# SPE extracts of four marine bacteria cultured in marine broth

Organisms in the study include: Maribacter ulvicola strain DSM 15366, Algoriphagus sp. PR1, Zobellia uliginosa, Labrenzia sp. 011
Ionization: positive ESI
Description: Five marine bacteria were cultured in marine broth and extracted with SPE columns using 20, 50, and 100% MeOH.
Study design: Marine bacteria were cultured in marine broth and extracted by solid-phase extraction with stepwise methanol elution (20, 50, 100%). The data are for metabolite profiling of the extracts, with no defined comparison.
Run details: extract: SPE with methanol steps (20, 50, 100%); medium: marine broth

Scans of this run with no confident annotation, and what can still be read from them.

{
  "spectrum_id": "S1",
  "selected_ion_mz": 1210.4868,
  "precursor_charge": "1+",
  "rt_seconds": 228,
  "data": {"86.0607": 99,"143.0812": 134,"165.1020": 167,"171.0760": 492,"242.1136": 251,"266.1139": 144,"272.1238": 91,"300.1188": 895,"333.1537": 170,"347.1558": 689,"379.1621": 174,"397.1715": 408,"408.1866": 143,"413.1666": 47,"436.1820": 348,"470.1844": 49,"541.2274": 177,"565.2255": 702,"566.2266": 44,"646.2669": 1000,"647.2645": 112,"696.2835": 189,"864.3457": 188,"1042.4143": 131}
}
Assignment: By mass alone: 171.0760 C7H11N2O3+, 143.0812 C6H11N2O2+, 86.0607 C4H8NO+.

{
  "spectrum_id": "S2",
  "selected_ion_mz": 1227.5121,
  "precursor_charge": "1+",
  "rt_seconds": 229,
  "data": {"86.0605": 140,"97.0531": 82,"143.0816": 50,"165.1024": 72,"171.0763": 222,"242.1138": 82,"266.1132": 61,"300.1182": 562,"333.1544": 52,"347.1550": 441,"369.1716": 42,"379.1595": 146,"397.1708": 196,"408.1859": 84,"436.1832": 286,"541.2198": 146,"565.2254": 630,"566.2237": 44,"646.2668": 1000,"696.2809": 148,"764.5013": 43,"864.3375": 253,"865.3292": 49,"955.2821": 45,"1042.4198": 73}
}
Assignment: By mass alone: 171.0763 C7H11N2O3+, 165.1024 C9H13N2O+, 86.0605 C4H8NO+.

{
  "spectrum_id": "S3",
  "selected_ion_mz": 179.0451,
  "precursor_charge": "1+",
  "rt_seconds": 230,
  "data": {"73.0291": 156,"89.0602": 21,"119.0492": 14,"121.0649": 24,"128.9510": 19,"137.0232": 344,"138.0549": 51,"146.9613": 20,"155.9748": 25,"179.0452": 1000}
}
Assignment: By mass alone: 73.0291 C3H5O2+.

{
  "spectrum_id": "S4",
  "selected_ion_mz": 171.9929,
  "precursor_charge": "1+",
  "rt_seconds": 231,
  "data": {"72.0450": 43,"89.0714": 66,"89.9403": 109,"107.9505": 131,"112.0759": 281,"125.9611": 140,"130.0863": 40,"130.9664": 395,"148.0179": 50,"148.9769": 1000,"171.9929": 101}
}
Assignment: Reads as inorganic or metal-containing ion. Estimated probability 0.80.

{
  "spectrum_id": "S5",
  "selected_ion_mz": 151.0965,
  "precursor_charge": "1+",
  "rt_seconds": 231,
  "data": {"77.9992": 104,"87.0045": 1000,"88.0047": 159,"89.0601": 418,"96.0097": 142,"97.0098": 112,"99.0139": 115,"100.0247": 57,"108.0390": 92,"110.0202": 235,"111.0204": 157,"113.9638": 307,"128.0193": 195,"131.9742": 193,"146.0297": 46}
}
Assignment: Ion formula probably C6H15O4+. Some main peaks are unassigned, so the spectrum may be mixed.

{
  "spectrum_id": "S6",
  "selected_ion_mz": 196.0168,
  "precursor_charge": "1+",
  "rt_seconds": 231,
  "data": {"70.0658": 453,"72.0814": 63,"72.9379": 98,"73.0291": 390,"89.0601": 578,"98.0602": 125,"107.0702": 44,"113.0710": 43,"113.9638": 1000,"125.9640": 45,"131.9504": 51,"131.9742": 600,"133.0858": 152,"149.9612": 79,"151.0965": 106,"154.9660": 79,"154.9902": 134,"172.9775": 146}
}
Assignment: Reads as iron adduct ion (FeC6H10N3O+). Estimated probability 0.94.

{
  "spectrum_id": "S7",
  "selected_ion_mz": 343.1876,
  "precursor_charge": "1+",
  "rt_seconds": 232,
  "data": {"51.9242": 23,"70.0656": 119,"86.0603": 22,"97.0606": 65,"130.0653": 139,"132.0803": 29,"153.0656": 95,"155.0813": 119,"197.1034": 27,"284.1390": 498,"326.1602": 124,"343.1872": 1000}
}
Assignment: [M+H]+ of C17H22N6O2; a weak lead is NC(N)=NCCCC1NC(=O)C(Cc2c[nH]c3ccccc23)NC1=O or something close to it. Estimated probability 0.55.
Ranked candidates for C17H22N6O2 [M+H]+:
NC(N)=NCCCC1NC(=O)C(Cc2c[nH]c3ccccc23)NC1=O (55%)
other (45%)
Peaks:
70.0656 C4H8N+
86.0603 C4H8NO+
130.0653 C9H8N+
132.0803 C9H10N+
153.0656 C7H9N2O2+
155.0813 C7H11N2O2+
197.1034 C8H13N4O2+
284.1390 C16H18N3O2+
326.1602 C17H20N5O2+
343.1872 precursor

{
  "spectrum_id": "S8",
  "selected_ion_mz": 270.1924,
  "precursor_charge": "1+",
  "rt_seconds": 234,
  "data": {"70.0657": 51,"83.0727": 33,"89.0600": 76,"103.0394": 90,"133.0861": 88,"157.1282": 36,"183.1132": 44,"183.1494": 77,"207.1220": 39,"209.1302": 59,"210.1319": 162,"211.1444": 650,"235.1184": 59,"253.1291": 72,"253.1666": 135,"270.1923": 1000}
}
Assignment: [M+H]+ of C12H23N5O2; a weak lead is cyclo(L-Leu-Arg), CC(C)CC1NC(=O)C(CCCNC(=N)N)NC1=O or something close to it. Class: Carboxylic acids and derivatives. Estimated probability 0.50.
Ranked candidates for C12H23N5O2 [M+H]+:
cyclo(L-Leu-Arg), CC(C)CC1NC(=O)C(CCCNC(=N)N)NC1=O (37%)
CCC(C)C1NC(=O)C(CCCNC(=N)N)NC1=O (in silico) (4%)
other (59%)
Peaks:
70.0657 C4H8N+
183.1132 C9H15N2O2+
183.1494 C10H19N2O+
211.1444 C11H19N2O2+
253.1666 C12H21N4O2+
270.1923 precursor

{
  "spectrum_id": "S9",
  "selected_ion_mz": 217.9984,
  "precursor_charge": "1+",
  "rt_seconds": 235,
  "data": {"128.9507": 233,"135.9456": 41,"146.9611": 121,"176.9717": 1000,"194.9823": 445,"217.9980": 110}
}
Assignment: Reads as inorganic or metal-containing ion. Estimated probability 0.80.

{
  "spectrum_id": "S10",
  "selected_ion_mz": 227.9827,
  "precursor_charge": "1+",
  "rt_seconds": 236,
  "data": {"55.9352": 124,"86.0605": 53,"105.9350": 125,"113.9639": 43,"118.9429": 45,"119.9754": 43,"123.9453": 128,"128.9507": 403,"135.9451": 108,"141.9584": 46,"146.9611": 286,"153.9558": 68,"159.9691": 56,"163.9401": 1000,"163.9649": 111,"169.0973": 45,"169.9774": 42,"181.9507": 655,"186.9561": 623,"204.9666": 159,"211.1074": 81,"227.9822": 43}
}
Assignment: Reads as inorganic or metal-containing ion. Estimated probability 0.80.

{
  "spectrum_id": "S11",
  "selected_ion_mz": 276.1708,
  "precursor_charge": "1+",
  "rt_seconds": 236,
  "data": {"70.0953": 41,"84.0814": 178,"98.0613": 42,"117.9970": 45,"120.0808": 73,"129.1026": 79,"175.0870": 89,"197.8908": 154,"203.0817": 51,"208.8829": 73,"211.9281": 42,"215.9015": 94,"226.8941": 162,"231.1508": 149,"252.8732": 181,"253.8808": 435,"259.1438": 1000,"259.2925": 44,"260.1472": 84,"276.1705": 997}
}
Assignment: Ion formula probably C15H22N3O2+. Estimated probability 0.83.
Ranked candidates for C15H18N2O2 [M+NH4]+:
8-benzyl-6,9-diazaspiro[4.5]decane-7,10-dione, O=C1NC2(CCCC2)C(=O)NC1Cc1ccccc1 (12%)
other (88%)
Peaks:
84.0814 C5H10N+
120.0808 C8H10N+
129.1026 C6H13N2O+
175.0870 C10H11N2O+
203.0817 C11H11N2O2+
259.1438 C15H19N2O2+
276.1705 precursor

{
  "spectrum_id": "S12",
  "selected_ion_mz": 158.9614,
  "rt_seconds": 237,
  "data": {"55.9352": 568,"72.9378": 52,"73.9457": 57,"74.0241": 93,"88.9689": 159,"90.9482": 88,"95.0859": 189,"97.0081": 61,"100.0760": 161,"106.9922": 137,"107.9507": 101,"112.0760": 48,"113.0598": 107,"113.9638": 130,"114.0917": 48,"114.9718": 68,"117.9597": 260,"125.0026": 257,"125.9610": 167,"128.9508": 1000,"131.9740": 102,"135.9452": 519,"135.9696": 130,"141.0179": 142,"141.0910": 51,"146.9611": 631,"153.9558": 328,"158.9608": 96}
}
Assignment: Reads as inorganic or metal-containing ion. Estimated probability 0.80.

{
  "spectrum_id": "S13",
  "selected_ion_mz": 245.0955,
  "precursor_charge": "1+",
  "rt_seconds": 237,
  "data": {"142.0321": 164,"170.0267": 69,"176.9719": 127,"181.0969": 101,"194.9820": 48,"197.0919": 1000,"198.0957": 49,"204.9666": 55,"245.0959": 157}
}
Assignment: Ion formula probably C10H17N2O3S+. Estimated probability 0.58.
Ranked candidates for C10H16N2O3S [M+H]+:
CSCCC1NC(=O)C2CC(O)CN2C1=O (31%)
Cyclo(L-Pro-OMet), C[S+]([O-])CCC1NC(=O)C2CCCN2C1=O (5%)
CSCCC1N=C(O)C2CCC(O)N2C1=O (in silico) (3%)
other (61%)
Peaks:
142.0321 C6H8NOS+
170.0267 C7H8NO2S+
181.0969 C9H13N2O2+
197.0919 C9H13N2O3+
245.0959 precursor

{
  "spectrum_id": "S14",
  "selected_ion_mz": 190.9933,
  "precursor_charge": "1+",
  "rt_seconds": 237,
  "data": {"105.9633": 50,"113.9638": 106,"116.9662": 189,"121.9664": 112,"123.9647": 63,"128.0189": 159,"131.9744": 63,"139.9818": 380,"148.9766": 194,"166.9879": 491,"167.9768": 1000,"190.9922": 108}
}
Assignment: Reads as inorganic or metal-containing ion. Estimated probability 0.80.

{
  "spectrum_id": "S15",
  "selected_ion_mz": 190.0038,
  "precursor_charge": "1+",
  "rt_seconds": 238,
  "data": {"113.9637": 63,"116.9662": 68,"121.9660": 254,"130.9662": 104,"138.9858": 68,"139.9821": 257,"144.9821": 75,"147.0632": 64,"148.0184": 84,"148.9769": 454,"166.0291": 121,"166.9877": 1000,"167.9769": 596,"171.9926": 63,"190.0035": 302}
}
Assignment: Reads as inorganic or metal-containing ion. Estimated probability 0.80.

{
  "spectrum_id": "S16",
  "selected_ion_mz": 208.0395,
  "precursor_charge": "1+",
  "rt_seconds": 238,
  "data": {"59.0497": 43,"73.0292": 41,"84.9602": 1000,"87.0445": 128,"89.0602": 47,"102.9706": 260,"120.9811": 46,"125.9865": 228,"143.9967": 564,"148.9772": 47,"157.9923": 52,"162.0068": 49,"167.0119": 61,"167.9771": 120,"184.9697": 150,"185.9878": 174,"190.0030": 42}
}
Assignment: Reads as calcium adduct ion (CaC7H10N3O2+). Estimated probability 0.63.

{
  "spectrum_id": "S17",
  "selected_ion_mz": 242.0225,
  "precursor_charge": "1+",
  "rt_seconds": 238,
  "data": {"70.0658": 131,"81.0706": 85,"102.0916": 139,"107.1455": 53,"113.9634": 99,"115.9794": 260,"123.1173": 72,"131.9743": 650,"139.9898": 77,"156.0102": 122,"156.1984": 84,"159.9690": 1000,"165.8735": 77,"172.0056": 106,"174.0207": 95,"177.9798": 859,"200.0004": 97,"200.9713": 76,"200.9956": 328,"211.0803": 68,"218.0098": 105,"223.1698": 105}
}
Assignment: Reads as inorganic or metal-containing ion. Estimated probability 0.80.

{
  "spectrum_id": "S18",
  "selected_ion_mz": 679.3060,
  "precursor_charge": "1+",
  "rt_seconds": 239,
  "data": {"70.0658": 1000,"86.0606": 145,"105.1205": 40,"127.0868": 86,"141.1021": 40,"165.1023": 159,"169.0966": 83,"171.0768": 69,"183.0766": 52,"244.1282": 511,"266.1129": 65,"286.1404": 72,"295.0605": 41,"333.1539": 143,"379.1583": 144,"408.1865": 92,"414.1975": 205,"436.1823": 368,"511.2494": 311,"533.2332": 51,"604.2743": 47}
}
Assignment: By mass alone: 127.0868 C6H11N2O+, 86.0606 C4H8NO+, 70.0658 C4H8N+.

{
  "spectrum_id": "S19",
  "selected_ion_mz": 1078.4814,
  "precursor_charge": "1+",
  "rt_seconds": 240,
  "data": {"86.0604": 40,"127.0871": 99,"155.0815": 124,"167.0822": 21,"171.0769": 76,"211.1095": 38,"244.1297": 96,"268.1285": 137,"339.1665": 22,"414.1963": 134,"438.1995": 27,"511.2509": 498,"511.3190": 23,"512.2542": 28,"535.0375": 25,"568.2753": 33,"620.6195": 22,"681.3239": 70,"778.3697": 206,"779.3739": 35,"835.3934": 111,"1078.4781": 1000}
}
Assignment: By mass alone: 127.0871 C6H11N2O+, 86.0604 C4H8NO+.
